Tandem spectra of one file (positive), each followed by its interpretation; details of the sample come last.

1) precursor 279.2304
mz: 149.0218 | ab: 39
mz: 121.0282 | ab: 12
mz: 95.0852 | ab: 25 | annotation: C7H11+
mz: 93.0679 | ab: 13 | annotation: C7H9+
mz: 81.0702 | ab: 50 | annotation: C6H9+
mz: 79.0565 | ab: 24
mz: 67.0549 | ab: 100 | annotation: C5H7+
mz: 65.0385 | ab: 12 | annotation: C5H5+
mz: 57.0699 | ab: 15 | annotation: C4H9+
mz: 55.0548 | ab: 24 | annotation: C4H7+
Call: Likely formula C18H30O2 ([M+H]+, ion C18H31O2+). Estimated probability 0.71. Elutes at 41.0 min.

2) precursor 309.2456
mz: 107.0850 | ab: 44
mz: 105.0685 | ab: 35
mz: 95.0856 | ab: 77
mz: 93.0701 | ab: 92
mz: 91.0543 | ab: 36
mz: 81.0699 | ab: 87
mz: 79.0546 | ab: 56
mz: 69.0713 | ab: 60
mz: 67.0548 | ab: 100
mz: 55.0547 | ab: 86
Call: By mass alone: 107.0850 C8H11+, 95.0856 C7H11+, 93.0701 C7H9+, 91.0543 C7H7+, 81.0699 C6H9+, 79.0546 C6H7+, 67.0548 C5H7+, 55.0547 C4H7+. Possible markers: 91.0543 (benzyl or tropylium). Elutes at 40.9 min.

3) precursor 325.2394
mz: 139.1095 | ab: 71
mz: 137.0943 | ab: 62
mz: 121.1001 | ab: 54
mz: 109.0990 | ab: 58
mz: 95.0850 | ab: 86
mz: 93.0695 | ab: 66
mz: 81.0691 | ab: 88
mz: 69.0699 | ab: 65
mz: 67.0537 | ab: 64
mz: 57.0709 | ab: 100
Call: By mass alone: 93.0695 C7H9+, 69.0699 C5H9+, 57.0709 C4H9+. Elutes at 40.6 min.

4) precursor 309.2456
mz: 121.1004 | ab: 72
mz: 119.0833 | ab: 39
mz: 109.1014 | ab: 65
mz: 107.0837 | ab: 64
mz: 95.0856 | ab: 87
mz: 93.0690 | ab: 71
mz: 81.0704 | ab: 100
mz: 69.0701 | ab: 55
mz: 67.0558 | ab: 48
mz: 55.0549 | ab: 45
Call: By mass alone: 109.1014 C8H13+, 95.0856 C7H11+, 81.0704 C6H9+, 69.0701 C5H9+, 55.0549 C4H7+. Elutes at 40.8 min.

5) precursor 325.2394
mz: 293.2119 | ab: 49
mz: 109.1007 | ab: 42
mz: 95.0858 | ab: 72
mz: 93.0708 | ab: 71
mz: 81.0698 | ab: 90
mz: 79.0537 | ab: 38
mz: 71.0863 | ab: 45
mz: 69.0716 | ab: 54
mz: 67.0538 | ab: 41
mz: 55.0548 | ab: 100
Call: Neutral losses: CH4O to 293.2119. By mass alone: 109.1007 C8H13+, 95.0858 C7H11+, 93.0708 C7H9+, 81.0698 C6H9+, 71.0863 C5H11+, 55.0548 C4H7+. Elutes at 41.3 min.

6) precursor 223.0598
mz: 162.0296 | ab: 28
mz: 134.0342 | ab: 30
mz: 133.0283 | ab: 29 | annotation: C8H5O2+ (loss of C3H6O3)
mz: 105.0316 | ab: 38 | annotation: C7H5O+
mz: 91.0527 | ab: 25 | annotation: C7H7+
mz: 81.0699 | ab: 22
mz: 79.0520 | ab: 40
mz: 78.0473 | ab: 100
mz: 77.0378 | ab: 63 | annotation: C6H5+
mz: 67.0530 | ab: 32 | annotation: C5H7+
Call: [M+H]+ of C11H10O5; a weak lead is Fraxidin, COc1cc2ccc(=O)oc2c(O)c1OC or something close to it. Likely class: Coumarins and derivatives. Estimated probability 0.63. Elutes at 40.7 min.
Structure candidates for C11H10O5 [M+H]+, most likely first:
- Fraxidin, COc1cc2ccc(=O)oc2c(O)c1OC: 0.06
- Isofraxidin, COc1cc2ccc(=O)oc2c(OC)c1O: 0.06
- something else: 0.88

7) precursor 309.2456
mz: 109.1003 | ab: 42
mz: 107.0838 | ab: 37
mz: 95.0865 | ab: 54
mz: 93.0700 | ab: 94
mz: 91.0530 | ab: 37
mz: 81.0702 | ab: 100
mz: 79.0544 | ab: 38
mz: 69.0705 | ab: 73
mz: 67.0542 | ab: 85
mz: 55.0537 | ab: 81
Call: By mass alone: 95.0865 C7H11+, 93.0700 C7H9+, 81.0702 C6H9+, 79.0544 C6H7+, 69.0705 C5H9+, 67.0542 C5H7+, 55.0537 C4H7+. Elutes at 40.8 min.

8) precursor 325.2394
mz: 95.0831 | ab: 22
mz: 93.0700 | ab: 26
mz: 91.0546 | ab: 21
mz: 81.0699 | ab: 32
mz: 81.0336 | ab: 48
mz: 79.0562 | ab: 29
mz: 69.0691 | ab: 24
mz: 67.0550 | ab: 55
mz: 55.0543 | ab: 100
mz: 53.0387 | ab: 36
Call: By mass alone: 93.0700 C7H9+, 91.0546 C7H7+, 81.0699 C6H9+, 69.0691 C5H9+, 67.0550 C5H7+, 55.0543 C4H7+, 53.0387 C4H5+. Possible markers: 91.0546 (benzyl or tropylium). Elutes at 41.2 min.

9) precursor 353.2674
mz: 107.0855 | ab: 30 | annotation: C8H11+
mz: 95.0849 | ab: 48 | annotation: C7H11+
mz: 93.0694 | ab: 39 | annotation: C7H9+
mz: 91.0528 | ab: 39 | annotation: C7H7+
mz: 81.0692 | ab: 100 | annotation: C6H9+
mz: 69.0691 | ab: 50 | annotation: C5H9+
mz: 67.0555 | ab: 62 | annotation: C5H7+
mz: 57.0701 | ab: 47 | annotation: C4H9+
mz: 57.0359 | ab: 36
mz: 55.0558 | ab: 81
Call: Likely the lipid MG 18:3 (C21H36O4, [M+H]+). Estimated probability 0.74. Elutes at 41.2 min.

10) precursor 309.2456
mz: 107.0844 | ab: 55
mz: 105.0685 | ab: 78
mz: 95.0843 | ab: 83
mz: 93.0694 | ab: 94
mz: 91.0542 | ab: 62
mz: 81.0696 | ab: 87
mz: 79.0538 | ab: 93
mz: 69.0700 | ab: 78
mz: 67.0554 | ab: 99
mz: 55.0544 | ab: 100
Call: By mass alone: 93.0694 C7H9+, 91.0542 C7H7+, 81.0696 C6H9+, 79.0538 C6H7+, 69.0700 C5H9+, 67.0554 C5H7+, 55.0544 C4H7+. Possible markers: 91.0542 (benzyl or tropylium). Elutes at 41.3 min.

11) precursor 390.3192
mz: 277.2133 | ab: 55 | annotation: C18H29O2+
mz: 255.1940 | ab: 46
mz: 177.1254 | ab: 45 | annotation: C12H17O+
mz: 155.1065 | ab: 100 | annotation: C9H15O2+
mz: 135.1145 | ab: 37
mz: 109.1005 | ab: 52 | annotation: C8H13+
mz: 85.0653 | ab: 59 | annotation: C5H9O+
mz: 81.0695 | ab: 53 | annotation: C6H9+
mz: 71.0849 | ab: 36 | annotation: C5H11+
mz: 67.0549 | ab: 55 | annotation: C5H7+
Call: Likely formula C21H40O5 ([M+NH4]+, ion C21H44NO5+). Estimated probability 0.73. Elutes at 41.0 min.

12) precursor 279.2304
mz: 149.0221 | ab: 100
mz: 109.1007 | ab: 17 | annotation: C8H13+
mz: 107.0845 | ab: 15 | annotation: C8H11+
mz: 95.0848 | ab: 53 | annotation: C7H11+
mz: 93.0718 | ab: 14
mz: 81.0702 | ab: 66 | annotation: C6H9+
mz: 69.0700 | ab: 10 | annotation: C5H9+
mz: 67.0546 | ab: 61 | annotation: C5H7+
mz: 57.0707 | ab: 16 | annotation: C4H9+
mz: 55.0557 | ab: 11
Call: The ion is C18H31O2+. Estimated probability 1.00. Elutes at 41.0 min.

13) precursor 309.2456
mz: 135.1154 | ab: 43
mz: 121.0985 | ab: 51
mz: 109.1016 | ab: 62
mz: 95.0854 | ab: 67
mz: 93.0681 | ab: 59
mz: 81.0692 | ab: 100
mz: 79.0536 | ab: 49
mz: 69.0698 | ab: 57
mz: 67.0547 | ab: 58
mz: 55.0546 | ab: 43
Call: By mass alone: 109.1016 C8H13+, 95.0854 C7H11+, 69.0698 C5H9+, 67.0547 C5H7+, 55.0546 C4H7+. Elutes at 41.3 min.

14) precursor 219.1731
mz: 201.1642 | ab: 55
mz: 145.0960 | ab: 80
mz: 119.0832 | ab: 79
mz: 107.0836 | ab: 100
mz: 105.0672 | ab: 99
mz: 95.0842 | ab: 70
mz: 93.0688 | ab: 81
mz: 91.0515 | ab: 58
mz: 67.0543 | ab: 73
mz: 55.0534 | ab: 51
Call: The ion is C15H23O+. Elutes at 41.3 min.

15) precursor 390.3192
mz: 109.0982 | ab: 43
mz: 107.0851 | ab: 32 | annotation: C8H11+
mz: 97.1004 | ab: 34 | annotation: C7H13+
mz: 93.0701 | ab: 45 | annotation: C7H9+
mz: 83.0861 | ab: 33 | annotation: C6H11+
mz: 81.0689 | ab: 69 | annotation: C6H9+
mz: 79.0548 | ab: 48 | annotation: C6H7+
mz: 67.0542 | ab: 100 | annotation: C5H7+
mz: 57.0341 | ab: 63 | annotation: C3H5O+
mz: 55.0550 | ab: 78 | annotation: C4H7+
Call: Likely formula C21H40O5 ([M+NH4]+, ion C21H44NO5+). Estimated probability 0.77. Elutes at 41.0 min.

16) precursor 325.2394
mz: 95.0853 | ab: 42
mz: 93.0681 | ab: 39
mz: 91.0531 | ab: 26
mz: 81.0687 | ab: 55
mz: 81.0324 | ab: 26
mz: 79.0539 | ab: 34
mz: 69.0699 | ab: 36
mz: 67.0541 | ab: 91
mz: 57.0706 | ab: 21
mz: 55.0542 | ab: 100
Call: By mass alone: 95.0853 C7H11+, 79.0539 C6H7+, 69.0699 C5H9+, 67.0541 C5H7+, 57.0706 C4H9+, 55.0542 C4H7+. Elutes at 41.3 min.

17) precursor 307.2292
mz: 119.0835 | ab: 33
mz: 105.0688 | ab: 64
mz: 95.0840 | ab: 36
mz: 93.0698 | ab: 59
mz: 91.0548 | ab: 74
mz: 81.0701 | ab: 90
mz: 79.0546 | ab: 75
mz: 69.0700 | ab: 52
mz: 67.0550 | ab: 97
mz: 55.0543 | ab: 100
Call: Formula candidates: C16H35O3S+ (90% of fragment height). By mass alone: 93.0698 C7H9+, 81.0701 C6H9+, 79.0546 C6H7+, 69.0700 C5H9+, 67.0550 C5H7+, 55.0543 C4H7+. Elutes at 41.0 min.

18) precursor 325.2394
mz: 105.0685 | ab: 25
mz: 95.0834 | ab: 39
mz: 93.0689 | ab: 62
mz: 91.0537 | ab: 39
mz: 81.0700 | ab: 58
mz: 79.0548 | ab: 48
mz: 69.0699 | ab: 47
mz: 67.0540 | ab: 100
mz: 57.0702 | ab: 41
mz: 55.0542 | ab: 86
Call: By mass alone: 81.0700 C6H9+, 79.0548 C6H7+, 69.0699 C5H9+, 67.0540 C5H7+, 57.0702 C4H9+, 55.0542 C4H7+. Elutes at 40.7 min.

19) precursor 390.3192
mz: 155.1046 | ab: 35 | annotation: C9H15O2+
mz: 137.0936 | ab: 35
mz: 119.0847 | ab: 35 | annotation: C9H11+
mz: 109.1006 | ab: 100 | annotation: C8H13+
mz: 85.0636 | ab: 34 | annotation: C5H9O+
mz: 81.0699 | ab: 63 | annotation: C6H9+
mz: 71.0857 | ab: 45 | annotation: C5H11+
mz: 67.0550 | ab: 88 | annotation: C5H7+
mz: 57.0337 | ab: 44 | annotation: C3H5O+
mz: 55.0552 | ab: 45 | annotation: C4H7+
Call: Likely formula C21H40O5 ([M+NH4]+, ion C21H44NO5+). Estimated probability 0.78. Elutes at 41.4 min.

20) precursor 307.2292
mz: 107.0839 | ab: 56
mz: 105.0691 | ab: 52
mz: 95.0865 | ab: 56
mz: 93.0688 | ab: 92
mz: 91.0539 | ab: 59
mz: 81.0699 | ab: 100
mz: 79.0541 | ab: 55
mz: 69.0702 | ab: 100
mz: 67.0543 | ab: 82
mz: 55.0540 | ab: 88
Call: Formula candidates: C16H35O3S+ (89% of fragment height). Top candidate: [M+H]+ of C16H34O3S. Under C16H35O3S+: fragments: 107.0839 C8H11+, 105.0691 C8H9+, 95.0865 C7H11+, 93.0688 C7H9+, 91.0539 C7H7+, 81.0699 C6H9+, 79.0541 C6H7+, 69.0702 C5H9+, 67.0543 C5H7+, 55.0540 C4H7+. Elutes at 41.1 min.

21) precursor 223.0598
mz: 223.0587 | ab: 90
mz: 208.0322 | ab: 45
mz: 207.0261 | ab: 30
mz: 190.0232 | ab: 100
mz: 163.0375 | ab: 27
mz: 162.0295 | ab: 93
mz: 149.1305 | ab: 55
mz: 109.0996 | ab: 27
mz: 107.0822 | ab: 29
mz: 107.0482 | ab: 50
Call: The ion is C11H11O5+. Elutes at 40.9 min.

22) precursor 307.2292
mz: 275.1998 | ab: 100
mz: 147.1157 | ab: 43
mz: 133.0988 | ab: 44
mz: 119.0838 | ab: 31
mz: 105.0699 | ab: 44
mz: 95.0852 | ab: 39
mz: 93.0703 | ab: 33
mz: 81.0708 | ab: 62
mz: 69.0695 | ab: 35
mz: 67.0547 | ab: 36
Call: By mass alone: 105.0699 C8H9+, 95.0852 C7H11+, 93.0703 C7H9+, 81.0708 C6H9+, 69.0695 C5H9+, 67.0547 C5H7+. Elutes at 41.0 min.

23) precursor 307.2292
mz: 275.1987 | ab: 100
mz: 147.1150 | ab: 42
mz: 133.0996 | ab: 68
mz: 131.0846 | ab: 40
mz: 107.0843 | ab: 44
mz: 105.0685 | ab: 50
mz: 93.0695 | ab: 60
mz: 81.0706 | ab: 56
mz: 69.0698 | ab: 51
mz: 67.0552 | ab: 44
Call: By mass alone: 93.0695 C7H9+, 81.0706 C6H9+, 69.0698 C5H9+, 67.0552 C5H7+. Elutes at 41.1 min.

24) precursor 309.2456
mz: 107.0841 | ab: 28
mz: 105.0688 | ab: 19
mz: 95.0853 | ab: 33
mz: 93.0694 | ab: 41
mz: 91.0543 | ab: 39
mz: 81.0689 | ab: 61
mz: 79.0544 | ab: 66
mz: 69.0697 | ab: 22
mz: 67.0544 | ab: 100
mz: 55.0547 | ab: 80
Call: By mass alone: 95.0853 C7H11+, 93.0694 C7H9+, 91.0543 C7H7+, 79.0544 C6H7+, 69.0697 C5H9+, 67.0544 C5H7+, 55.0547 C4H7+. Possible markers: 91.0543 (benzyl or tropylium). Elutes at 40.8 min.

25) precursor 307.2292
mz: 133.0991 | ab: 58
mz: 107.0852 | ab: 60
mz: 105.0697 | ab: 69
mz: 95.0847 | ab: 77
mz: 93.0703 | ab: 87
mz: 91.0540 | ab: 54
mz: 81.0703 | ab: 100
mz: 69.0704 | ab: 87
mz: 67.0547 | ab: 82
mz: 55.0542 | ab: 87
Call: Formula candidates: C16H35O3S+ (92% of fragment height). Top candidate: [M+H]+ of C16H34O3S. Under C16H35O3S+: peaks explained: 107.0852 C8H11+, 105.0697 C8H9+, 95.0847 C7H11+, 93.0703 C7H9+, 91.0540 C7H7+, 81.0703 C6H9+, 69.0704 C5H9+, 67.0547 C5H7+, 55.0542 C4H7+. Elutes at 41.0 min.

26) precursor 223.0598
mz: 162.0289 | ab: 27
mz: 134.0337 | ab: 75
mz: 133.0283 | ab: 30 | annotation: C8H5O2+ (loss of C3H6O3)
mz: 107.0484 | ab: 38 | annotation: C7H7O+
mz: 106.0406 | ab: 35
mz: 105.0339 | ab: 64 | annotation: C7H5O+
mz: 91.0548 | ab: 31 | annotation: C7H7+
mz: 79.0535 | ab: 44 | annotation: C6H7+
mz: 78.0465 | ab: 100
mz: 77.0386 | ab: 90 | annotation: C6H5+
Call: Likely Isofraxidin, COc1cc2ccc(=O)oc2c(OC)c1O or a close isomer (C11H10O5, [M+H]+). Estimated probability 0.81. Elutes at 40.6 min.
Structure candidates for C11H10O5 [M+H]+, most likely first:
- Isofraxidin, COc1cc2ccc(=O)oc2c(OC)c1O: 0.08
- Fraxidin, COc1cc2ccc(=O)oc2c(O)c1OC: 0.08
- something else: 0.84

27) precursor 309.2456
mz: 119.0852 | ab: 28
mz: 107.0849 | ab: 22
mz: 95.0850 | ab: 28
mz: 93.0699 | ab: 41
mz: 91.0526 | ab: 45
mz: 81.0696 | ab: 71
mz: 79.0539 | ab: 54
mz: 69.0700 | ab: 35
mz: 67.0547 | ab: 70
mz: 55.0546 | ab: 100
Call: By mass alone: 93.0699 C7H9+, 81.0696 C6H9+, 79.0539 C6H7+, 69.0700 C5H9+, 67.0547 C5H7+, 55.0546 C4H7+. Elutes at 40.9 min.

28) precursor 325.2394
mz: 293.2106 | ab: 81 | annotation: C18H29O3+ (loss of CH4O)
mz: 137.0936 | ab: 81
mz: 125.0941 | ab: 92 | annotation: C8H13O+
mz: 119.0856 | ab: 79 | annotation: C9H11+
mz: 109.1008 | ab: 80 | annotation: C8H13+
mz: 97.1006 | ab: 100 | annotation: C7H13+
mz: 95.0834 | ab: 83
mz: 95.0476 | ab: 86 | annotation: C6H7O+
mz: 67.0543 | ab: 95 | annotation: C5H7+
mz: 55.0547 | ab: 70 | annotation: C4H7+
Call: Likely formula C19H32O4 ([M+H]+, ion C19H33O4+). Estimated probability 0.89. Elutes at 41.2 min.

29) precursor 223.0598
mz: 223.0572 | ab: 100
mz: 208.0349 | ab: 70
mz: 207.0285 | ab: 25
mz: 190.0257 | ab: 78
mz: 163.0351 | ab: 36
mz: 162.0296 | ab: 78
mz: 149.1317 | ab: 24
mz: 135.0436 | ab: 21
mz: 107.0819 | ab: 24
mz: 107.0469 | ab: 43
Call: Likely Isofraxidin, COc1cc2ccc(=O)oc2c(OC)c1O or a close isomer (C11H10O5, [M+H]+). Elutes at 40.7 min.

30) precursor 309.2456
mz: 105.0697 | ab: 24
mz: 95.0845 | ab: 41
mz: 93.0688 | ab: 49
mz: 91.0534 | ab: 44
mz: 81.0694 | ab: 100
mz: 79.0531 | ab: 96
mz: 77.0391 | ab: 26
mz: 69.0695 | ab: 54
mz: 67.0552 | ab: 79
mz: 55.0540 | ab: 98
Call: By mass alone: 105.0697 C8H9+, 77.0391 C6H5+, 69.0695 C5H9+, 67.0552 C5H7+, 55.0540 C4H7+. Elutes at 41.3 min.

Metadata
Organism or sample type: Sarcandra hainanensis
Instrument: 6520B Q-TOF LC/MS
Material: plant extract
Data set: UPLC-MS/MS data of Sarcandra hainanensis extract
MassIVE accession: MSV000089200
